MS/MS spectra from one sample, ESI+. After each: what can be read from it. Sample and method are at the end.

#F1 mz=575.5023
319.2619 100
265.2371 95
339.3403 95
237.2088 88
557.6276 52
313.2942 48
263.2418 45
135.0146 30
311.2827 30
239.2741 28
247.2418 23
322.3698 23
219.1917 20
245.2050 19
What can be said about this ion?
Tentative composition C37H67O4+. Retention time: 4192 s.

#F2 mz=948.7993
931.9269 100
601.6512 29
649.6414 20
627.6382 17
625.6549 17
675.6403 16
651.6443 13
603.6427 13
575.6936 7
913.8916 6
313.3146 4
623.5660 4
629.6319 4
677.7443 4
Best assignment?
Tentative composition C61H106NO6+. Retention time: 4199 s.

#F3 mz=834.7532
535.6060 100
549.6075 90
563.6138 68 C39H79O+
589.6277 58 C41H81O+
561.6111 35
817.8060 35
575.6062 28
521.6124 9
577.6402 8
603.6284 6
537.6221 6
547.6177 5 C39H79+
617.7386 2
Identity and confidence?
Tentative composition C52H100NO6+. A better scan would help confirm this. (p = 0.69). Retention time: 4202 s.

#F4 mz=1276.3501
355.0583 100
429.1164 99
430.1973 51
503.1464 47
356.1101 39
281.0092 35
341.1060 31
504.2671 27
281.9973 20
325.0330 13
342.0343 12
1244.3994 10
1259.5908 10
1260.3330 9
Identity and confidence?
Likely siloxane background ion. A better scan would help confirm this. (p = 0.93). Retention time: 4203 s.

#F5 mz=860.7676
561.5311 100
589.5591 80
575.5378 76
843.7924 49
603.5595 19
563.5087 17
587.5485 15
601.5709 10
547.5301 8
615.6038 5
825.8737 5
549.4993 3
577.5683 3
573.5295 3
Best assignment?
Tentative composition C54H102NO6+. A better scan would help confirm this. Retention time: 4210 s.

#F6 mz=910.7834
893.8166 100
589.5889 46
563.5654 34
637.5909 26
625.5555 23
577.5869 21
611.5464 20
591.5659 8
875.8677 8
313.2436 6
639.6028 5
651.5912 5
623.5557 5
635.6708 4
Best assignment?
Tentative composition C58H104NO6+. Retention time: 4211 s.

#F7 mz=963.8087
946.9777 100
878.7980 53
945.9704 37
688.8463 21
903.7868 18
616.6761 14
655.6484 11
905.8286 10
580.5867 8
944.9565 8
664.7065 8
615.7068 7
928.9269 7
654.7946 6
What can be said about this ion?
Tentative composition C61H107N2O6+. This ion alone may not settle the call. Retention time: 4216 s.

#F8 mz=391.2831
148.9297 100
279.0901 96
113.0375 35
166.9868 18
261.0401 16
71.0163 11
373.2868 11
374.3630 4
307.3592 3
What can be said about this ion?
Tentative composition C24H39O4+. A better scan would help confirm this. Much of the strong signal is not assigned to this ion. Retention time: 4217 s.

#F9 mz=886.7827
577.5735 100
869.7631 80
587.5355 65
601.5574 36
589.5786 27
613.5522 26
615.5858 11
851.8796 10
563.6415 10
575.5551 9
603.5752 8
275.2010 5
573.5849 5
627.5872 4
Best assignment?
Tentative composition C56H104NO6+. Retention time: 4221 s.

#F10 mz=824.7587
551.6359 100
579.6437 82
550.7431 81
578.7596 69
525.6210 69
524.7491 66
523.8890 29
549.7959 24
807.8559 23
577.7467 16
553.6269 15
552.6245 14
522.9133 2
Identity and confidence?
Tentative composition C51H100NO6+. What was isolated is the M+2 isotope of that ion. Retention time: 4222 s.

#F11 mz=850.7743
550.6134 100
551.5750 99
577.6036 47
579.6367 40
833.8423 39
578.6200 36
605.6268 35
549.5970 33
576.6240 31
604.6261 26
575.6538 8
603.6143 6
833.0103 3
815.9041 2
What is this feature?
Tentative composition C53H102NO6+. What was isolated is the M+2 isotope of that ion. Retention time: 4226 s.

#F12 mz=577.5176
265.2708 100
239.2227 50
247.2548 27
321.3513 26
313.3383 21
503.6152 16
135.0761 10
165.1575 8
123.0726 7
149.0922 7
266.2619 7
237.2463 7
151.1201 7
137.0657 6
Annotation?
Ion formula C37H69O4+; adduct and structure open. A better scan would help confirm this. Retention time: 4227 s.

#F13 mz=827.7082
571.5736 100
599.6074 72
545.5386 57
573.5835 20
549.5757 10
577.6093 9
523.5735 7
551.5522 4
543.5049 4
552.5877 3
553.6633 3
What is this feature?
Ion formula C51H96NaO6+; adduct and structure open. A better scan would help confirm this. Retention time: 4228 s.

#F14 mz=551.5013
551.5001 100 C35H67O4+ precursor
95.0852 13 C7H11+
239.2369 11 C16H31O+
109.1010 10 C8H13+
123.1168 6 C9H15+
97.1009 5 C7H13+
137.1324 4 C10H17+
111.1166 3 C8H15+
211.2057 3 C14H27O+
121.1011 2 C9H13+
135.1167 2 C10H15+
221.2268 2 C16H29+
266.2557 1
151.1480 1 C11H19+
Best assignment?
Tentative composition C35H67O4+. A better scan would help confirm this. (p = 0.87). Retention time: 4228 s.

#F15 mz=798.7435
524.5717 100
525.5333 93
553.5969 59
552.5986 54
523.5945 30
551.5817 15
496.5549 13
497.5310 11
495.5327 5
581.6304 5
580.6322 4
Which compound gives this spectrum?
Tentative composition C49H98NO6+. What was isolated is the M+2 isotope of that ion. Retention time: 4231 s.

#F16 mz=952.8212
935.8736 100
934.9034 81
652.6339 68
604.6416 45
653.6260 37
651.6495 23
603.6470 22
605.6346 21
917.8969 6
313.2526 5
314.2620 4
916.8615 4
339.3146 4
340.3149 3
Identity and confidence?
Tentative composition C61H108NO6+. What was isolated is the M+2 isotope of that ion. Retention time: 4232 s.

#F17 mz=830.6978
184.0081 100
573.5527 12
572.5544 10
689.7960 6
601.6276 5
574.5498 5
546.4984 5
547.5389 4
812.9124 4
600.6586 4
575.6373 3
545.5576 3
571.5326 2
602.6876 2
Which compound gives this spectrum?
Tentative composition C48H97NO7P+. A better scan would help confirm this. Retention time: 4235 s.

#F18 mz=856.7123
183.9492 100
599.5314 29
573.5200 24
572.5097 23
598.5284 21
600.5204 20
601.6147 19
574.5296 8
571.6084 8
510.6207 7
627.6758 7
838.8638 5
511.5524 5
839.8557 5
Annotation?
Tentative composition C50H99NO7P+. A better scan would help confirm this. Retention time: 4236 s.

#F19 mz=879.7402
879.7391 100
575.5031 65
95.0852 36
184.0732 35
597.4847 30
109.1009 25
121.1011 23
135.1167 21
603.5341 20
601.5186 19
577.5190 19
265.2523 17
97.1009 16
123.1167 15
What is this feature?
By mass alone: 135.1167 C10H15+, 123.1167 C9H15+, 121.1011 C9H13+, 109.1009 C8H13+, 97.1009 C7H13+, 95.0852 C7H11+. No confident formula. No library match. Retention time: 4237 s.

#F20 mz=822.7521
549.5270 100
551.5408 67 C36H71O3+
523.5090 47 C34H67O3+
577.5540 36 C38H73O3+
521.5220 9
805.7259 9 C51H97O6+
579.5916 3
What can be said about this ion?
Tentative composition C51H100NO6+. (p = 0.88). Retention time: 4240 s.

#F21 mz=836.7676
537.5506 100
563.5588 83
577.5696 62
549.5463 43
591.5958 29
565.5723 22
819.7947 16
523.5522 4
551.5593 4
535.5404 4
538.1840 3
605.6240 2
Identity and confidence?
Tentative composition C52H102NO6+. A better scan would help confirm this. Retention time: 4242 s.

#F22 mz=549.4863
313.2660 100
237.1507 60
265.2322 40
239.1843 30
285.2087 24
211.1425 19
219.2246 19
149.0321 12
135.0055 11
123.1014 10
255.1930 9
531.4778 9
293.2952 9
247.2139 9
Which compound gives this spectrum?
Tentative composition C35H65O4+. Retention time: 4242 s.

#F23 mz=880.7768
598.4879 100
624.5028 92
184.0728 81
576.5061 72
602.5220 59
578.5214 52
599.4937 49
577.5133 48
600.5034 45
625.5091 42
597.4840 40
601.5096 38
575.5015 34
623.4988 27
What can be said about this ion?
No confident formula. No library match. Retention time: 4243 s.

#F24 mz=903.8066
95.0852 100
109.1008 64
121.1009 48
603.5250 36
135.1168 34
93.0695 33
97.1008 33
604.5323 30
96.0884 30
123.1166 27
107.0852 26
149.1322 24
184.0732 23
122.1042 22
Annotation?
By mass alone: 149.1322 C11H17+, 135.1168 C10H15+, 123.1166 C9H15+, 121.1009 C9H13+, 109.1008 C8H13+, 107.0852 C8H11+, 97.1008 C7H13+, 95.0852 C7H11+, 93.0695 C7H9+. No confident formula. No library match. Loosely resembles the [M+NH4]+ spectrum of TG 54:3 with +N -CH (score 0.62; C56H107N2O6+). Retention time: 4247 s.

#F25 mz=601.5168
601.5184 100 C39H69O4+ precursor
95.0852 52 C7H11+
109.1009 39 C8H13+
121.1010 29 C9H13+
135.1167 24 C10H15+
123.1167 21 C9H15+
289.2524 19 C20H33O+
107.0853 18 C8H11+
97.1009 18 C7H13+
93.0695 16 C7H9+
149.1324 15 C11H17+
163.1479 14 C12H19+
263.2368 12 C18H31O+
137.1323 9 C10H17+
What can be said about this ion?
Likely formula C39H70O5 ([M+H-H2O]+, ion C39H69O4+). (p = 0.84). Retention time: 4248 s.

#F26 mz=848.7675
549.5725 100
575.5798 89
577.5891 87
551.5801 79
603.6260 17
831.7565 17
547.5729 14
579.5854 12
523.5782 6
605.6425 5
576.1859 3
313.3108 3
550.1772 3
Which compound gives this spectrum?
Tentative composition C53H102NO6+. A better scan would help confirm this. Retention time: 4251 s.

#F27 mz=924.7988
579.6071 100 C39H79O2+
907.8300 27
623.5681 14
651.6041 13 C45H79O2+
577.6555 12
311.2555 6
293.2397 3
625.5793 3
313.2475 2
605.5996 2
Which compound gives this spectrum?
Ion formula C59H106NO6+; adduct and structure open. (p = 0.93). Retention time: 4251 s.

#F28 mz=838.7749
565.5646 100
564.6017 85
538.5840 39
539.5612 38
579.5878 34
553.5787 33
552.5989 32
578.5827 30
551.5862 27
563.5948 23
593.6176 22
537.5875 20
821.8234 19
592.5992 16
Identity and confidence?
Tentative composition C52H102NO6+. What was isolated is the M+2 isotope of that ion. Retention time: 4252 s.

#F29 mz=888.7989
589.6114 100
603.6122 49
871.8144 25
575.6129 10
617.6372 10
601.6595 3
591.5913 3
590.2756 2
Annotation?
Tentative composition C56H106NO6+. A better scan would help confirm this. Retention time: 4252 s.

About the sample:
Organism: Homo sapiens
MS platform: LTQ Orbitrap Velos
Study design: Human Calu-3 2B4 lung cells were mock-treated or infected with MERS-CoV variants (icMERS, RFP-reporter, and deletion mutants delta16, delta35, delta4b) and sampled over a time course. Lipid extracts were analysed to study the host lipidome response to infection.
Material: Calu-3 2B4 cells
Treatment: MERS-CoV delta35 mutant infection
Time: 0 hours
Method: lipidomics, positive mode
Data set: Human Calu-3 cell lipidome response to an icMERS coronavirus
